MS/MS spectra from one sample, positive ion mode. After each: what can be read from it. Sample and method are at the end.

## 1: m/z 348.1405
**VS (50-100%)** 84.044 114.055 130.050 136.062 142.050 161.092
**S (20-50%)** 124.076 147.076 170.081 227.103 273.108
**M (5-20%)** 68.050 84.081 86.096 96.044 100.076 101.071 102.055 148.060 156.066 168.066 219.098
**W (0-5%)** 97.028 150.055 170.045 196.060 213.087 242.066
Losses from the precursor: C2H5NO2 to 273.108. Fragments with one fitting formula: 170.081 C8H12NO3+, 168.066 C8H10NO3+, 161.092 C6H13N2O3+, 156.066 C7H10NO3+, 148.060 C5H10NO4+, 147.076 C5H11N2O3+, 142.050 C6H8NO3+, 136.062 C5H6N5+, 130.050 C5H8NO3+, 124.076 C7H10NO+, 114.055 C5H8NO2+, 102.055 C4H8NO2+, 101.071 C4H9N2O+, 100.076 C5H10NO+, 96.044 C5H6NO+, 86.096 C5H12N+, 84.081 C5H10N+, 84.044 C4H6NO+, 68.050 C4H6N+. No confident formula. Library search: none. RT 53 s.

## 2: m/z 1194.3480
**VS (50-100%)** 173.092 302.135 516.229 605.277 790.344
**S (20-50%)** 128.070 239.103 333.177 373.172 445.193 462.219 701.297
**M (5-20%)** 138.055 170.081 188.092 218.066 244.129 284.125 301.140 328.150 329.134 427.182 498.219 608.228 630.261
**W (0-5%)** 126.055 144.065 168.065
[M+H]+ of C41H65N9O28P2; a weak lead is CC(=O)NC1C(OP(=O)(O)OP(=O)(O)OCC2OC(n3ccc(=O)[nH]c3=O)C(O)C2O)OC(CO)C(O)C1OC(C)C(=O)NC(C)C(=O)NC(CCC(=O)NC(CCCC(N)C(=O)O)C(=O)NC(C)C(=O)NC(C)C(=O)O)C(=O)O or something close to it. Confidence 0.51. RT 54 s.
Peaks: 126.055 = C6H8NO2+; 128.070 = C6H10NO2+; 138.055 = C7H8NO2+; 144.065 = C6H10NO3+; 170.081 = C8H12NO3+; 173.092 = C7H13N2O3+; 188.092 = C8H14NO4+; 239.103 = C11H15N2O4+
Structure candidates for C41H65N9O28P2 [M+H]+, most likely first: CC(=O)NC1C(OP(=O)(O)OP(=O)(O)OCC2OC(n3ccc(=O)[nH]c3=O)C(O)C2O)OC(CO)C(O)C1OC(C)C(=O)NC(C)C(=O)NC(CCC(=O)NC(CCCC(N)C(=O)O)C(=O)NC(C)C(=O)NC(C)C(=O)O)C(=O)O: 0.41; CC(=O)NC1C(OP(=O)(O)OP(=O)(O)OCC2OC(n3ccc(=O)[nH]c3=O)C(O)C2O)OC(CO)C(O)C1OC(C)C(=O)NC(C)C(=O)NC(CCC(=O)O)C(=O)NC(CCCC(N)C(=O)O)C(=O)NC(C)C(=O)NC(C)C(=O)O: 0.07; CC(=O)NC1C(OP(=O)(O)OP(=O)(O)OCC2OC(n3ccc(=O)[nH]c3=O)C(O)C2O)OC(CO)C(O)C1OC(C)C(=O)NC(C)C(=O)NC(CCC(=O)NC(CCCC(N)C(=O)NC(C)C(=O)NC(C)C(=O)O)C(=O)O)C(=O)O: 0.03; not listed: 0.49

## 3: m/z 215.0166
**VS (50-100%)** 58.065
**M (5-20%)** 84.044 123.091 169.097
No confident formula. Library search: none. RT 55 s.

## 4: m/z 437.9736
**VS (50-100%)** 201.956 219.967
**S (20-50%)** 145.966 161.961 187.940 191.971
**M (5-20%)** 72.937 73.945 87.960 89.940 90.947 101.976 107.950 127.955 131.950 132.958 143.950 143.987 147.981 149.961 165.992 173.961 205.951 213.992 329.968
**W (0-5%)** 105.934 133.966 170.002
Reads as inorganic or metal-containing ion. Confidence 0.80. RT 55 s.

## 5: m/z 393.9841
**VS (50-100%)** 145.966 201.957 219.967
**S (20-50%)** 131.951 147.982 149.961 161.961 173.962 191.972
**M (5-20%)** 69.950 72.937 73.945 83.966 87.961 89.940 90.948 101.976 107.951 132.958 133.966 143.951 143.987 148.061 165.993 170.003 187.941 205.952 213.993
Reads as inorganic or metal-containing ion. Confidence 0.80. RT 55 s.

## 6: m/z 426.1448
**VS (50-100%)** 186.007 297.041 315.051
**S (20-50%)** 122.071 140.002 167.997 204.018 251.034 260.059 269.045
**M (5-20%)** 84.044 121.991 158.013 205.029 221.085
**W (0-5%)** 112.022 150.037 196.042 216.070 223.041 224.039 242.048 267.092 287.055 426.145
Fragments with one fitting formula: 122.071 C6H8N3+, 84.044 C4H6NO+. Formula candidates: C17H24N5O6S+ 0.39. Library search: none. RT 56 s.

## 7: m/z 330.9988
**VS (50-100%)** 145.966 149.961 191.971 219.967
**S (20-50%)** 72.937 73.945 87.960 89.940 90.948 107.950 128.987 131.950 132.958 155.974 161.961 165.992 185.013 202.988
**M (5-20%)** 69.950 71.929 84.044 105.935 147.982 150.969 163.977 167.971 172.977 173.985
Reads as inorganic or metal-containing ion. Confidence 0.80. RT 57 s.

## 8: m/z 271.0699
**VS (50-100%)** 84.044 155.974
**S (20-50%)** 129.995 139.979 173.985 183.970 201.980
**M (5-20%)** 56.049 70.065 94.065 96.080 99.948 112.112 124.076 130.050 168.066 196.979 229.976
The ion is C9H16KN2O5+. Another ion of the same compound would help confirm this. Much of the strong signal is not assigned to this ion. RT 57 s.

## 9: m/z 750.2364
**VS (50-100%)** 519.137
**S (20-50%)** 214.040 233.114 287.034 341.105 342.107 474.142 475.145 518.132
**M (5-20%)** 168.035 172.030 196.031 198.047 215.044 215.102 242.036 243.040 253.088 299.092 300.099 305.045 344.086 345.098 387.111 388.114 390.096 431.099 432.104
Formula candidates: C34H44N3O12S2+ 0.11. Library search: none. RT 57 s.

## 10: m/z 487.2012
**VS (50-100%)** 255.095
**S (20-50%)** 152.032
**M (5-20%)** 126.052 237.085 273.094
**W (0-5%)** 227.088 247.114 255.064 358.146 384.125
[2M+Na]+ of C9H16N2O5, probably gamma-Glutamyl-2-aminobutyric acid, CCC(NC(=O)CCC(N)C(=O)O)C(=O)O. Likely class: Carboxylic acids and derivatives. Another ion of the same compound would help confirm this. Confidence 0.76. RT 58 s.
Peaks: 126.052 = C4H9NNaO2+; 152.032 = C5H7NNaO3+; 227.088 = C6H15N2O7+; 237.085 = C9H14N2NaO4+; 255.095 = C9H16N2NaO5+; 384.125 = C15H23NNaO9+

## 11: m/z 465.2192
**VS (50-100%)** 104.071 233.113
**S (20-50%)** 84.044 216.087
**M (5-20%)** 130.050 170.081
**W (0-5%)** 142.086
[2M+H]+ of C9H16N2O5, probably gamma-Glutamyl-2-aminobutyric acid, CCC(NC(=O)CCC(N)C(=O)O)C(=O)O. Likely class: Carboxylic acids and derivatives. Another ion of the same compound would help confirm this. Confidence 0.72. RT 58 s.
Peaks: 84.044 = C4H6NO+; 104.071 = C4H10NO2+; 130.050 = C5H8NO3+; 170.081 = C8H12NO3+; 216.087 = C9H14NO5+; 233.113 = C9H17N2O5+

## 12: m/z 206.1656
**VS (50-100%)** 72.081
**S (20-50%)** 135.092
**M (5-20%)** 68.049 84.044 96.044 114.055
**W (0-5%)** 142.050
Likely formula C12H19N3 ([M+H]+, ion C12H20N3+). Confidence 0.83. RT 60 s.
Peaks: 68.049 = C4H6N+; 72.081 = C4H10N+; 135.092 = C8H11N2+ loss of C4H9N

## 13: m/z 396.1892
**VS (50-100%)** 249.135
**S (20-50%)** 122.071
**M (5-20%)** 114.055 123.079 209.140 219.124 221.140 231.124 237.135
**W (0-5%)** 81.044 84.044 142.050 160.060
Ion formula probably C17H26N5O6+. Another ion of the same compound would help confirm this. Confidence 0.55. RT 62 s.
Peaks: 84.044 = C4H6NO+; 114.055 = C5H8NO2+; 122.071 = C6H8N3+; 160.060 = C6H10NO4+; 209.140 = C10H17N4O+; 219.124 = C11H15N4O+; 221.140 = C11H17N4O+; 231.124 = C12H15N4O+; 237.135 = C11H17N4O2+; 249.135 = C12H17N4O2+

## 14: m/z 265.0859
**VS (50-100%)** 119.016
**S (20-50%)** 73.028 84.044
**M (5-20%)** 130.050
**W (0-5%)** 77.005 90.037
[M+H]+ of C9H16N2O5S, probably Glutamyl-S-methylcysteine, CSCC(NC(=O)CCC(N)C(=O)O)C(=O)O. Likely class: Carboxylic acids and derivatives. Confidence 0.70. RT 62 s.
Peaks: 73.028 = C3H5O2+; 84.044 = C4H6NO+; 119.016 = C4H7O2S+; 130.050 = C5H8NO3+
Structure candidates for C9H16N2O5S [M+H]+, most likely first: Glutamyl-S-methylcysteine, CSCC(NC(=O)CCC(N)C(=O)O)C(=O)O: 0.70; not listed: 0.30

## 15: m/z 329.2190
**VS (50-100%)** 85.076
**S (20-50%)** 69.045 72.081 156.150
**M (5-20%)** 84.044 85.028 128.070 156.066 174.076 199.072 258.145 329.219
Ion formula probably C15H29N4O4+. Confidence 0.64. RT 63 s.
Peaks: 69.045 = C3H5N2+; 72.081 = C4H10N+; 84.044 = C4H6NO+; 85.028 = C4H5O2+; 85.076 = C4H9N2+; 128.070 = C6H10NO2+; 156.066 = C7H10NO3+; 156.150 = C8H18N3+; 174.076 = C7H12NO4+; 199.072 = C8H11N2O4+; 258.145 = C11H20N3O4+ loss of C4H9N; 329.219 = C15H29N4O4+ precursor

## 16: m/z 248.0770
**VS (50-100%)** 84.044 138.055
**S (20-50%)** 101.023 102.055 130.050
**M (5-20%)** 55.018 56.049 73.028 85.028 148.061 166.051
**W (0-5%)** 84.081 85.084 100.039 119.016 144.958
[M+H]+ of C9H13NO7; best candidate, uncertain: N(2)-Succinylglutamate, O=C(O)CCC(=O)NC(CCC(=O)O)C(=O)O. Likely class: Carboxylic acids and derivatives. Confidence 0.63. RT 63 s.
Peaks: 55.018 = C3H3O+; 56.049 = C3H6N+; 73.028 = C3H5O2+; 84.044 = C4H6NO+; 84.081 = C5H10N+; 85.028 = C4H5O2+; 101.023 = C4H5O3+; 102.055 = C4H8NO2+; 130.050 = C5H8NO3+; 138.055 = C7H8NO2+; 148.061 = C5H10NO4+; 166.051 = C8H8NO3+ loss of CH6O4
Structure candidates for C9H13NO7 [M+H]+, most likely first: N(2)-Succinylglutamate, O=C(O)CCC(=O)NC(CCC(=O)O)C(=O)O: 0.63; not listed: 0.37

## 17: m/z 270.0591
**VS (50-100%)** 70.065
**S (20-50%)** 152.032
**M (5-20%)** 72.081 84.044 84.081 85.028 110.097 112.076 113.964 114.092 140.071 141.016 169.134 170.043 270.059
Ion formula probably C9H13NNaO7+. Another ion of the same compound would help confirm this. Confidence 0.87. RT 63 s.
Peaks: 70.065 = C4H8N+; 72.081 = C4H10N+; 84.044 = C4H6NO+; 84.081 = C5H10N+; 85.028 = C4H5O2+; 112.076 = C6H10NO+; 114.092 = C6H12NO+; 140.071 = C7H10NO2+; 141.016 = C4H6NaO4+; 152.032 = C5H7NNaO3+; 170.043 = C5H9NNaO4+; 270.059 = C9H13NNaO7+ precursor

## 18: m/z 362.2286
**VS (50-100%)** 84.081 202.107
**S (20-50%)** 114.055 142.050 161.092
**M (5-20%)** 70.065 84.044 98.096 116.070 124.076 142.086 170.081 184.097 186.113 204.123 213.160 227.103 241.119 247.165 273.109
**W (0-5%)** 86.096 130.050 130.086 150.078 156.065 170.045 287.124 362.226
Fragments with one fitting formula: 170.081 C8H12NO3+, 161.092 C6H13N2O3+, 142.086 C7H12NO2+, 142.050 C6H8NO3+, 124.076 C7H10NO+, 116.070 C5H10NO2+, 114.055 C5H8NO2+, 98.096 C6H12N+, 84.081 C5H10N+, 84.044 C4H6NO+, 70.065 C4H8N+. No confident formula. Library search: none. RT 63 s.

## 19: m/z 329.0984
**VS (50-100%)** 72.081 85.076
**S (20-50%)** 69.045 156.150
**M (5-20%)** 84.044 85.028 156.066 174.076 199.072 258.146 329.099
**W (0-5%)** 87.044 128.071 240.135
Ion formula probably C13H17N2O8+. Confidence 0.51. RT 63 s.
Peaks: 69.045 = C3H5N2+; 72.081 = C4H10N+; 84.044 = C4H6NO+; 85.028 = C4H5O2+; 85.076 = C4H9N2+; 87.044 = C4H7O2+; 128.071 = C6H10NO2+; 156.066 = C7H10NO3+; 174.076 = C7H12NO4+; 199.072 = C8H11N2O4+; 329.099 = C13H17N2O8+ precursor

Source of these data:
Source: Escherichia coli
Acquired on: Orbitrap ID-X
This injection: extract: methanol pellet extraction; medium: M20; method: Orbitrap ID-X LC-MS/MS
Study: Non-targeted LC-MS/MS of culture extract of heterologous lasso peptide production strains
